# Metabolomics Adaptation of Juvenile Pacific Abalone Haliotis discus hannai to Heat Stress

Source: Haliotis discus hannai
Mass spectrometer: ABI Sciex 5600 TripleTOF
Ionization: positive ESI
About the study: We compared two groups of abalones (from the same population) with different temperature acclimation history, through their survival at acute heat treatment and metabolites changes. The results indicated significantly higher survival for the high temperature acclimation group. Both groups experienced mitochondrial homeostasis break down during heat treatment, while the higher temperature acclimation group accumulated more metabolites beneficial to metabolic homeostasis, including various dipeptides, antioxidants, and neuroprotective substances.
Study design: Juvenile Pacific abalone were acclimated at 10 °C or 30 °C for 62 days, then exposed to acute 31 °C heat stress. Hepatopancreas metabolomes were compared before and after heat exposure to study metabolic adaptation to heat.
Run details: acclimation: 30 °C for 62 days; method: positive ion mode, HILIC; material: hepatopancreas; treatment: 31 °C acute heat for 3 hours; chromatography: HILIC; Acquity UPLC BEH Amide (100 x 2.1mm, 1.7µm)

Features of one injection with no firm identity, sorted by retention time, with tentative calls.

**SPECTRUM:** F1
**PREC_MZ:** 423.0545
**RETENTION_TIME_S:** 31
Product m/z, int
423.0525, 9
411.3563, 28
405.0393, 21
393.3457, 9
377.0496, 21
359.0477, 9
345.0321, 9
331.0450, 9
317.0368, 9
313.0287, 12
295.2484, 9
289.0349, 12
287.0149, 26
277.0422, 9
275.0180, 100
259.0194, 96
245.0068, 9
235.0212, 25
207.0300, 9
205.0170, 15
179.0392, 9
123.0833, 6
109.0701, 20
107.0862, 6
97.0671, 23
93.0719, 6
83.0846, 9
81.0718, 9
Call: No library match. Tentative formulas, best first: C12H16N4O11P+, score 0.10. Small ions: 97.0671 C6H9O+, 93.0719 C7H9+, 81.0718 C6H9+.

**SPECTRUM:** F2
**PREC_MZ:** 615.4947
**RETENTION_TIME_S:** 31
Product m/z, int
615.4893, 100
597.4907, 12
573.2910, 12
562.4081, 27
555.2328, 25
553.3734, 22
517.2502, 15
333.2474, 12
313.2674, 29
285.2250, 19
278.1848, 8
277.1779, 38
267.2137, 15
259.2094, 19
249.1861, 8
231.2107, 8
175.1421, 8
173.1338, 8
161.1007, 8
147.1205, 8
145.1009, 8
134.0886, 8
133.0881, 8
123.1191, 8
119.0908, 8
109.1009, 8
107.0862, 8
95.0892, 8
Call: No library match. Formula: undetermined. Losses from the precursor: H2O to 597.4907. Small ions: 123.1191 C9H15+.

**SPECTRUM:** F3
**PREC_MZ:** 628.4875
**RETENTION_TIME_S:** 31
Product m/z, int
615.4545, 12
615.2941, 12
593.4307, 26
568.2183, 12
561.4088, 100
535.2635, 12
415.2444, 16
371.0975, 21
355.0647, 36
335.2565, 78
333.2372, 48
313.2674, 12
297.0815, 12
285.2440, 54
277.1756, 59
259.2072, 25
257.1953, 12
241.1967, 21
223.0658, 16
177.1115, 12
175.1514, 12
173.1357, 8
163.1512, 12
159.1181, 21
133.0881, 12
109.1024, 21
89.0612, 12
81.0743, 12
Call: Best ion formula, uncertain: C39H64NO5+. What was isolated is the M+2 isotope of that ion.

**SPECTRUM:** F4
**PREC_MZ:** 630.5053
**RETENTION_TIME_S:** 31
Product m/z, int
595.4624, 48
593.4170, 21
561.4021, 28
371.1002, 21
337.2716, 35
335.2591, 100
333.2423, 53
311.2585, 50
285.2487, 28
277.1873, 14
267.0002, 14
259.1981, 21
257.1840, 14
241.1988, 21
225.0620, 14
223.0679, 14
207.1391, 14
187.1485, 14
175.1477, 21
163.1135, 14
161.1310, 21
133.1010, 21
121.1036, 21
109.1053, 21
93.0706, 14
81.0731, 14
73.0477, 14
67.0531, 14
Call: Best ion formula, uncertain: C39H68NO5+.

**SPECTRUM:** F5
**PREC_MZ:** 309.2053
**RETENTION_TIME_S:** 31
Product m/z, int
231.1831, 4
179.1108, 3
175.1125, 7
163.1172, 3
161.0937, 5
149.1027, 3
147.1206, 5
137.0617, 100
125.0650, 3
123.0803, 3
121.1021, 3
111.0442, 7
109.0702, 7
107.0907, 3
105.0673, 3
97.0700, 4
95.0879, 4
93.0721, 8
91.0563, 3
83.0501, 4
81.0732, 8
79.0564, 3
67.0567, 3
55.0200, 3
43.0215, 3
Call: Best ion formula, uncertain: C18H29O4+. Confidence 0.86.
Structure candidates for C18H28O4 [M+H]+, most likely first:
0.25 5-O-Methylembelin, CCCCCCCCCCCC1=C(O)C(=O)C=C(OC)C1=O
0.05 3-dodecyl-2,5-dihydroxycyclohexa-2,5-diene-1,4-dione, CCCCCCCCCCCCC1=C(O)C(=O)C=C(O)C1=O
0.04 CCC(C)(CC(C)(C)C)C(=O)OC1C2CC3C(=O)OC1C3C2
0.03 CC(C)CC(C)(C(=O)OC1C2CC3C(=O)OC1C3C2)C(C)C
0.63 none of these
Fragment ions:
175.1125 C12H15O+
137.0617 C8H9O2+
111.0442 C6H7O2+
93.0721 C7H9+
83.0501 C5H7O+

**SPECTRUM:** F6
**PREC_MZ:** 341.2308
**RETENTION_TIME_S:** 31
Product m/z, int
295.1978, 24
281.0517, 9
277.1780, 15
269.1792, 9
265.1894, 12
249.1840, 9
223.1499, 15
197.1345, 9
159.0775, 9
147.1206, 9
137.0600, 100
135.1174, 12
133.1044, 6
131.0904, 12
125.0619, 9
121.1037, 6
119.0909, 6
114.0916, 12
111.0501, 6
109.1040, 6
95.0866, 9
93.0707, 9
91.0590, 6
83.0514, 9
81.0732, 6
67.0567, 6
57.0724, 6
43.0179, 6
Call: Best ion formula, uncertain: C19H33O5+. This spectrum alone may not be enough to confirm it. Confidence 0.78.
Fragment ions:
269.1792 C15H25O4+ loss of C4H8O
223.1499 C17H19+
137.0600 C8H9O2+
135.1174 C10H15+
125.0619 C7H9O2+
121.1037 C9H13+
95.0866 C7H11+
93.0707 C7H9+
83.0514 C5H7O+
43.0179 C2H3O+

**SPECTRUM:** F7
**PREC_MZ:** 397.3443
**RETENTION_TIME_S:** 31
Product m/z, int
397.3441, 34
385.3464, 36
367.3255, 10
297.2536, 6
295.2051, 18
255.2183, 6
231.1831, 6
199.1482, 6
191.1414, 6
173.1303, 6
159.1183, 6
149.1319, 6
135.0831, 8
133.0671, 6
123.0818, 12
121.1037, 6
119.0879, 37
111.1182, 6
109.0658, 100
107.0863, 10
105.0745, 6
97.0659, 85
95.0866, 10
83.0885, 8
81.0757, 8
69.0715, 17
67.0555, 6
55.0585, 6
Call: Best ion formula, uncertain: C28H45O+. Likely class: Steroids and steroid derivatives. Confidence 0.67.
Structure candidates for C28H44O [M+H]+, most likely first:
0.14 C=C(C)C(C)CCC(C)C1CCC2C3CCC4=CC(=O)CCC4(C)C3CCC12C
0.10 C=CC(C)CCCC(C)C1CCC2C3CCC4=CC(=O)CCC4(C)C3CCC12C
0.08 CC(C)C(C)C=CC(C)C1CCC2C3CCC4=CC(=O)CCC4(C)C3CCC12C
0.07 CC(C)=C(C)CCC(C)C1CCC2C3CCC4=CC(=O)CCC4(C)C3CCC12C
0.03 Ergosta-4,24(28)-dien-3-one, C=C(CCC(C)C1CCC2C3CCC4=CC(=O)CCC4(C)C3CCC12C)C(C)C
0.58 none of these
Fragment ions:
199.1482 C15H19+
159.1183 C12H15+
133.0671 C9H9O+
123.0818 C8H11O+
121.1037 C9H13+
119.0879 C9H11+
111.1182 C8H15+
109.0658 C7H9O+
107.0863 C8H11+
97.0659 C6H9O+
95.0866 C7H11+
69.0715 C5H9+
67.0555 C5H7+

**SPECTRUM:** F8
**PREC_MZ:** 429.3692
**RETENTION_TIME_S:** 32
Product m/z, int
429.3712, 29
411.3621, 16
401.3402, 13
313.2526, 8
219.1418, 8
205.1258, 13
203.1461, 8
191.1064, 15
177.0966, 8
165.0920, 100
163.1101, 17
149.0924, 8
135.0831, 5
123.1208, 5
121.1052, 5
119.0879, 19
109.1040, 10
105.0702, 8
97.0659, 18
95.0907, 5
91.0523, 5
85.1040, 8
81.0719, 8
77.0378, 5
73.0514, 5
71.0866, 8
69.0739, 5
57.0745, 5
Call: Best ion formula, uncertain: C29H49O2+. Confidence 0.59.
Fragment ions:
429.3712 precursor
411.3621 C29H47O+ loss of H2O
313.2526 C22H33O+
219.1418 C14H19O2+
205.1258 C13H17O2+
203.1461 C14H19O+
191.1064 C12H15O2+
165.0920 C10H13O2+
119.0879 C9H11+
105.0702 C8H9+
97.0659 C6H9O+
81.0719 C6H9+
77.0378 C6H5+
71.0866 C5H11+

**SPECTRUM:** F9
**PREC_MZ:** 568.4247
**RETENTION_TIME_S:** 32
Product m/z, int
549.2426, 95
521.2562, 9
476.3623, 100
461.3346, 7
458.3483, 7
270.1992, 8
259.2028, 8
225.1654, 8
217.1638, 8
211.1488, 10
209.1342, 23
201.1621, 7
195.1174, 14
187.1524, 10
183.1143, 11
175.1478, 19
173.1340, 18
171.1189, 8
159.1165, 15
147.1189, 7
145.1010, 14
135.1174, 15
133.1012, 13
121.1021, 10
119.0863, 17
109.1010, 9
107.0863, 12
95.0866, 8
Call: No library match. Formula: undetermined. Small ions: 171.1189 C13H15+, 147.1189 C11H15+, 121.1021 C9H13+, 95.0866 C7H11+.

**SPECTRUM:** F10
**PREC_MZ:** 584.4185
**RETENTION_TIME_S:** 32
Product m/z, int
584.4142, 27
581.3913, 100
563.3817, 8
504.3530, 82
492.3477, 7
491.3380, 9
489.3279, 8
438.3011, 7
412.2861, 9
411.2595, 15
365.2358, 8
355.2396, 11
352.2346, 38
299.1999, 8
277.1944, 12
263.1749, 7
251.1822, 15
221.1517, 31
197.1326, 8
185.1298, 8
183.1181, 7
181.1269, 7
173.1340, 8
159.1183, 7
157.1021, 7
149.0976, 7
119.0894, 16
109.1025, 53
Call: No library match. Formula: undetermined. Small ions: 159.1183 C12H15+, 109.1025 C8H13+.

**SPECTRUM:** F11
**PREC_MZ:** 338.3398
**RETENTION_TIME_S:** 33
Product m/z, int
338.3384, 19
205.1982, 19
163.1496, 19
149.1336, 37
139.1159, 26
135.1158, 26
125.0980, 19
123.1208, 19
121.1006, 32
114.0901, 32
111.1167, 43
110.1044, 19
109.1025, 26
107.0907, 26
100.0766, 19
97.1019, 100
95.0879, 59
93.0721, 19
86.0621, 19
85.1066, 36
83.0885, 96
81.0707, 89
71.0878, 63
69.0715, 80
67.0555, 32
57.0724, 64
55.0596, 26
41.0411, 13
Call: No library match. Formula: undetermined. Small ions: 111.1167 C8H15+, 109.1025 C8H13+, 97.1019 C7H13+, 93.0721 C7H9+, 86.0621 C4H8NO+, 81.0707 C6H9+, 69.0715 C5H9+, 67.0555 C5H7+.

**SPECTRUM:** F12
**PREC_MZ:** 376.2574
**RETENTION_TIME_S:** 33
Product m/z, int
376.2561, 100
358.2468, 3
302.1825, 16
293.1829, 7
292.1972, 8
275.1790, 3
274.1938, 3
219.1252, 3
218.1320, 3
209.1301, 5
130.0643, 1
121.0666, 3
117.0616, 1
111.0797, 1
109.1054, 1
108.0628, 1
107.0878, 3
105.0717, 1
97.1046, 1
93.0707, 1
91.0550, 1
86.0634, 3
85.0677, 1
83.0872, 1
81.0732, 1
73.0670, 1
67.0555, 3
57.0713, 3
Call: Best ion formula, uncertain: C23H35O4+. What was isolated is the M+1 isotope of that ion.

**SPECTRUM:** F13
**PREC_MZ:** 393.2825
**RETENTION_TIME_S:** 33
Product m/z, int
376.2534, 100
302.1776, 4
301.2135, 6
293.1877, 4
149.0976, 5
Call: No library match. Tentative formulas, best first: C21H37N4O3+, score 0.59. Top candidate: [M+H]+ of C21H36N4O3.

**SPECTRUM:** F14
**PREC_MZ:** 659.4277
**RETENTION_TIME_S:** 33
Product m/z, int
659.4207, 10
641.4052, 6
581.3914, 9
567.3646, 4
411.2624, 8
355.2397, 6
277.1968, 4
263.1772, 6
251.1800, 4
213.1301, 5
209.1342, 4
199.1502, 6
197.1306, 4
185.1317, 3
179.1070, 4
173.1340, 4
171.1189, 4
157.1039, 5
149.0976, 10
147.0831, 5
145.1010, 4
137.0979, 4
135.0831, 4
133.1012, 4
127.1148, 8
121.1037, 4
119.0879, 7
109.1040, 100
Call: Ion formula C42H59O6+; adduct and structure open. Much of the strong signal is not assigned to this ion.

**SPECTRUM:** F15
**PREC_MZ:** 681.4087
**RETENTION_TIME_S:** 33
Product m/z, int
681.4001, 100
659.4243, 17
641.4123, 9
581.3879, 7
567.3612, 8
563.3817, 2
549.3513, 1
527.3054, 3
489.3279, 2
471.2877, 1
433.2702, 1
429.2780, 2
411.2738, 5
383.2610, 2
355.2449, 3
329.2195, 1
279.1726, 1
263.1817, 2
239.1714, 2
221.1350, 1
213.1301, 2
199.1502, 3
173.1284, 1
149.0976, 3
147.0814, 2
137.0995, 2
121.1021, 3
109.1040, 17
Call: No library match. Formula: undetermined. Small ions: 121.1021 C9H13+.

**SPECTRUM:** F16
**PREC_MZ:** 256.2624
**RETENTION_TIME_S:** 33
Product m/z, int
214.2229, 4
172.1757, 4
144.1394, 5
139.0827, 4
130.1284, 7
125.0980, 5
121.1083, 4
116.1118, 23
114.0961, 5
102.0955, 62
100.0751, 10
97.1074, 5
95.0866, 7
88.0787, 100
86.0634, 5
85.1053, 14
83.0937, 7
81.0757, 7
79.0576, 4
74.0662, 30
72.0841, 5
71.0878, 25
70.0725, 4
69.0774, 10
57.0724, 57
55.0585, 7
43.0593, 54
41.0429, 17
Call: Ion formula C16H34NO+; adduct and structure open. Much of the strong signal is not assigned to this ion.

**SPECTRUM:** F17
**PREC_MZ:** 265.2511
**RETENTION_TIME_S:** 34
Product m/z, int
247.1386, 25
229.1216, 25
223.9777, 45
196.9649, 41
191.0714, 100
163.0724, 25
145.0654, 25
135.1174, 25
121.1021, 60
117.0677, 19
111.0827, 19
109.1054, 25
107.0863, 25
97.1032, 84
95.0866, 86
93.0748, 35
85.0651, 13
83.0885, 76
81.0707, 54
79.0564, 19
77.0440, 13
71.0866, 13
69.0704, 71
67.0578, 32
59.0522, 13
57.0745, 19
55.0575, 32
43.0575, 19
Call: Ion formula C18H33O+; adduct and structure open. Much of the strong signal is not assigned to this ion.

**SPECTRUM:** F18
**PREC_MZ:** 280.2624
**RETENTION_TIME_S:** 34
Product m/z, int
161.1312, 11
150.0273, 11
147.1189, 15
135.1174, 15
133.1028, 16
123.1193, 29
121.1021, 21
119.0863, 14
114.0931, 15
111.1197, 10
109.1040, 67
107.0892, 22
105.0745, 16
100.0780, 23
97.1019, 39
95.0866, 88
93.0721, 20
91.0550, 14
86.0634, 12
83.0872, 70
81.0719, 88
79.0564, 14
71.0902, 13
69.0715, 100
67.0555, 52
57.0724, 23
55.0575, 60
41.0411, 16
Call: A weak lead: FA 18:2 amide, C18H33NO, [M+H]+. Confidence 0.66.
Fragment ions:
147.1189 C11H15+
135.1174 C10H15+
133.1028 C10H13+
123.1193 C9H15+
121.1021 C9H13+
119.0863 C9H11+
114.0931 C6H12NO+
100.0780 C5H10NO+
97.1019 C7H13+
95.0866 C7H11+
93.0721 C7H9+
91.0550 C7H7+
83.0872 C6H11+
81.0719 C6H9+
79.0564 C6H7+
69.0715 C5H9+
67.0555 C5H7+

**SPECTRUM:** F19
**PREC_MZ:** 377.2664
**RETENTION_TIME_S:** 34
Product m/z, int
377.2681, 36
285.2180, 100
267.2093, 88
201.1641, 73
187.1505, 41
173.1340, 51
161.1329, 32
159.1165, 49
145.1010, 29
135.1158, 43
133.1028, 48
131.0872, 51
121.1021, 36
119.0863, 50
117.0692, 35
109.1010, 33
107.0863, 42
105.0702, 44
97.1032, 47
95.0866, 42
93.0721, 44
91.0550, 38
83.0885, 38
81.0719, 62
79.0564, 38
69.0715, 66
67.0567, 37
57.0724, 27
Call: Best ion formula, uncertain: C23H37O4+. Confidence 0.88.
Fragment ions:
377.2681 precursor
201.1641 C15H21+
187.1505 C14H19+
173.1340 C13H17+
161.1329 C12H17+
145.1010 C11H13+
133.1028 C10H13+
131.0872 C10H11+
121.1021 C9H13+
119.0863 C9H11+
109.1010 C8H13+
107.0863 C8H11+
105.0702 C8H9+
97.1032 C7H13+
95.0866 C7H11+
93.0721 C7H9+
91.0550 C7H7+
81.0719 C6H9+
79.0564 C6H7+
69.0715 C5H9+
